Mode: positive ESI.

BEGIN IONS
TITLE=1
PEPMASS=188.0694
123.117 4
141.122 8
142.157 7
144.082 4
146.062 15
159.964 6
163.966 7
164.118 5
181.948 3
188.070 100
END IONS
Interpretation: Ion formula C11H10NO2+; adduct and structure open. A better scan would help confirm this. RT 62 s.

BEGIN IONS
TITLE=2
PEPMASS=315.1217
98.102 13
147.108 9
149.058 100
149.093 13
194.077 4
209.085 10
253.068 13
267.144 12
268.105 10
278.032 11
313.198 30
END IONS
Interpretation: Best ion formula, uncertain: C18H19O5+. A better scan would help confirm this. Much of the strong signal is not assigned to this ion. RT 64 s.

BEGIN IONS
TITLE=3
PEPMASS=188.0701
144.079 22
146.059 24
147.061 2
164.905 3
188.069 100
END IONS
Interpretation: Ion formula C11H10NO2+; adduct and structure open. RT 65 s.

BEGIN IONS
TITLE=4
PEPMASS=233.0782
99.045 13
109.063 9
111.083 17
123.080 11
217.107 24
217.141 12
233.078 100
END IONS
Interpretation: Best ion formula, uncertain: C11H14NaO4+. A better scan would help confirm this. RT 67 s.

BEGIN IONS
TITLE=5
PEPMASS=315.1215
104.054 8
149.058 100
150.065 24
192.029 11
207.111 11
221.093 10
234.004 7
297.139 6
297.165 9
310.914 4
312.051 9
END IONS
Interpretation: Best ion formula, uncertain: C18H19O5+. RT 70 s.
Peak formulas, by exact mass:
m/z 149.058 C9H9O2+
Possible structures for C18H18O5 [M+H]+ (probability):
Diethylene glycol dibenzoate, O=C(OCCOCCOC(=O)c1ccccc1)c1ccccc1 14%
something else 86%

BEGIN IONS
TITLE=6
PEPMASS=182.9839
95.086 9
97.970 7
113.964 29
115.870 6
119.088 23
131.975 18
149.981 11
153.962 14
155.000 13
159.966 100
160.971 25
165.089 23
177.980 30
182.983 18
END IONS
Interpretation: Reads as inorganic or metal-containing ion. RT 80 s.

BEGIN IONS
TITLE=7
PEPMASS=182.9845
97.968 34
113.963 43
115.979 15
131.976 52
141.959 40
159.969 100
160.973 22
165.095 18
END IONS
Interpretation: Reads as inorganic or metal-containing ion. RT 82 s.

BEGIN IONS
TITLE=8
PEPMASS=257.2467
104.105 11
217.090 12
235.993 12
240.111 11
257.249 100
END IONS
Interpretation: Best ion formula, uncertain: C16H33O2+. RT 85 s.

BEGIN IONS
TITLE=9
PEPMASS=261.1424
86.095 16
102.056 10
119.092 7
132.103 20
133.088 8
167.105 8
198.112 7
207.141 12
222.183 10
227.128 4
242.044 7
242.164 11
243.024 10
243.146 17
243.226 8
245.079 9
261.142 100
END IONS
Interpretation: Ion formula C11H21N2O5+; adduct and structure open. A better scan would help confirm this. RT 89 s.

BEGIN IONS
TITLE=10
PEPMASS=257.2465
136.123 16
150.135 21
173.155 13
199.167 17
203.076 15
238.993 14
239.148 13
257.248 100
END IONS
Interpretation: Best ion formula, uncertain: C16H33O2+. A better scan would help confirm this. RT 90 s.

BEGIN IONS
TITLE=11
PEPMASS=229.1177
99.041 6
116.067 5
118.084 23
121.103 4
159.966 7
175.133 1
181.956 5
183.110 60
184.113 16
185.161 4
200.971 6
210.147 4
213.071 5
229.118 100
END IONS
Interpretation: Ion formula C10H17N2O4+; adduct and structure open. A better scan would help confirm this. RT 93 s.

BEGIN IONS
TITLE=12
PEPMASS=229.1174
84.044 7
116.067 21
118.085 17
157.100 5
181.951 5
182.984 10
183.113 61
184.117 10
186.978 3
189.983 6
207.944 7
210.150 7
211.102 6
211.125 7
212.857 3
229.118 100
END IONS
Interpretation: Ion C10H17N2O4+, likely [M+H]+ of C10H16N2O4; structure open. A better scan would help confirm this. RT 94 s.
Peak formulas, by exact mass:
m/z 84.044 C4H6NO+
m/z 118.085 C5H12NO2+
m/z 183.113 C9H15N2O2+ (loss of CH2O2)
m/z 229.118 C10H17N2O4+ precursor
Possible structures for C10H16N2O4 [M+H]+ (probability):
Pyroglutamylvaline, CC(C)C(NC(=O)C1CCC(=O)N1)C(=O)O 35%
something else 65%

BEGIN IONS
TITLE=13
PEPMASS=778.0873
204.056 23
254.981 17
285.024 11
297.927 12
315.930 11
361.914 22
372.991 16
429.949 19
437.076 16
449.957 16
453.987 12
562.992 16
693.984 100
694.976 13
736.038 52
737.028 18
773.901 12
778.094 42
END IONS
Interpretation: Mass differences fit C3H6 to 736.038, C12H20O10 to 453.987. No formula scored well. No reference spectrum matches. RT 95 s.

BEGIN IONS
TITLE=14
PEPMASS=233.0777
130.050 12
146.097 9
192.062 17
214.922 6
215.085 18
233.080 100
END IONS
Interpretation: Best ion formula, uncertain: C11H14NaO4+. A better scan would help confirm this. RT 97 s.

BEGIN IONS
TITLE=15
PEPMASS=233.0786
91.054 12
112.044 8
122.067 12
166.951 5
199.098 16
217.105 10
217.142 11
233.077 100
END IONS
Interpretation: Best ion formula, uncertain: C11H14NaO4+. A better scan would help confirm this. RT 99 s.

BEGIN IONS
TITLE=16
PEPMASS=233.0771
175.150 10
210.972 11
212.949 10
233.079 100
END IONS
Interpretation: Best ion formula, uncertain: C11H14NaO4+. A better scan would help confirm this. RT 100 s.

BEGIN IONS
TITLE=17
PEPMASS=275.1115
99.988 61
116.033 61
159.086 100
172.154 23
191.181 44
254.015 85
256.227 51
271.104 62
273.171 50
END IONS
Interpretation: By mass alone: 116.033 C4H6NO3+. No formula scored well. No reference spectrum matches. RT 103 s.

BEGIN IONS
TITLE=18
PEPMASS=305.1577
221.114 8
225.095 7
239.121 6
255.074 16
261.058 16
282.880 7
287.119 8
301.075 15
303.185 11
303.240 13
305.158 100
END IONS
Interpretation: Best ion formula, uncertain: C12H26NaO7+. Another ion of the same compound would help confirm this. RT 110 s.

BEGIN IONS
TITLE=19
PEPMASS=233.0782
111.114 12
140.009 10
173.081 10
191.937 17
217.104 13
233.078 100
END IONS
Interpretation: Best ion formula, uncertain: C11H14NaO4+. A better scan would help confirm this. RT 111 s.

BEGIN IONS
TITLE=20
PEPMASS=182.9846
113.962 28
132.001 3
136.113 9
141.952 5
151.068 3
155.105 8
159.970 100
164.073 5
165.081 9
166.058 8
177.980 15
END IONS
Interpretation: Reads as inorganic or metal-containing ion. RT 113 s.

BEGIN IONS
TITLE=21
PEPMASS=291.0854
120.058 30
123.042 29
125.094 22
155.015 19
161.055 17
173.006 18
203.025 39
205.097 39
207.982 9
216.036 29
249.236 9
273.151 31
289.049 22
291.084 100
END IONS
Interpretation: Ion formula C15H15O6+; adduct and structure open. A better scan would help confirm this. Much of the strong signal is not assigned to this ion. RT 113 s.

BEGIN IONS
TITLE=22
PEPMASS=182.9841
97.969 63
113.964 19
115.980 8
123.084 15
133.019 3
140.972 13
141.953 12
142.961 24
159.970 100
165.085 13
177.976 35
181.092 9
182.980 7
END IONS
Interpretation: Reads as inorganic or metal-containing ion. RT 114 s.

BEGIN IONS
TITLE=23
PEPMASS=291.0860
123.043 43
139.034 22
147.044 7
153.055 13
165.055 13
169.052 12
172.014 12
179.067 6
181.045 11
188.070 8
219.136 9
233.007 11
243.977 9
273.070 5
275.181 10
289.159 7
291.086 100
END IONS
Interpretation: Ion C15H15O6+, likely [M+H]+ of C15H14O6; structure open. RT 117 s.
Peak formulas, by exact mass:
m/z 123.043 C7H7O2+
m/z 147.044 C9H7O2+
m/z 153.055 C8H9O3+
m/z 165.055 C9H9O3+
m/z 291.086 C15H15O6+ precursor
Possible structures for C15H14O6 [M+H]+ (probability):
epicatechin, Oc1cc(O)c2c(c1)OC(c1ccc(O)c(O)c1)C(O)C2 34%
O=C1C=CC(C2Oc3cc(O)cc(O)c3CC2O)CC1=O 6%
2-(2,3-dihydroxyphenyl)-3,4-dihydro-2H-chromene-3,5,7-triol, Oc1cc(O)c2c(c1)OC(c1cccc(O)c1O)C(O)C2 5%
3`,4,4`,5,7-Pentahydroxyflavan, Oc1cc(O)c2c(c1)OC(c1ccc(O)c(O)c1)CC2O 5%
something else 50%

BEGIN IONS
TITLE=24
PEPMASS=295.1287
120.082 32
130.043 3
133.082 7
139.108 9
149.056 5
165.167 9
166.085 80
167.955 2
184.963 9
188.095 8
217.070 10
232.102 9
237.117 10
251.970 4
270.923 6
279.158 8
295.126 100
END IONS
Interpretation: Tentatively Glutamylphenylalanine, NC(CCC(=O)NC(Cc1ccccc1)C(=O)O)C(=O)O (C14H18N2O5, [M+H]+). RT 117 s.
Peak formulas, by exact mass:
m/z 120.082 C8H10N+
m/z 149.056 C4H9N2O4+
m/z 166.085 C9H12NO2+
m/z 295.126 C14H19N2O5+ precursor
Possible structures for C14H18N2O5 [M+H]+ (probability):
Glutamylphenylalanine, NC(CCC(=O)NC(Cc1ccccc1)C(=O)O)C(=O)O 56%
something else 44%

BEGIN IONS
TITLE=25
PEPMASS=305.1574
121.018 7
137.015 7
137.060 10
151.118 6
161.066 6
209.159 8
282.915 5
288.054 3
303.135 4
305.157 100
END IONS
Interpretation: Best ion formula, uncertain: C12H26NaO7+. Another ion of the same compound would help confirm this. RT 119 s.

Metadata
Species: Homo sapiens
Mass spectrometer: maXis
Preparation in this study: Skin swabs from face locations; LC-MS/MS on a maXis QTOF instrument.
Time: end of washout, week 4
Material: facial skin swab
Treatment: no cleanser (washout, water only)
Project: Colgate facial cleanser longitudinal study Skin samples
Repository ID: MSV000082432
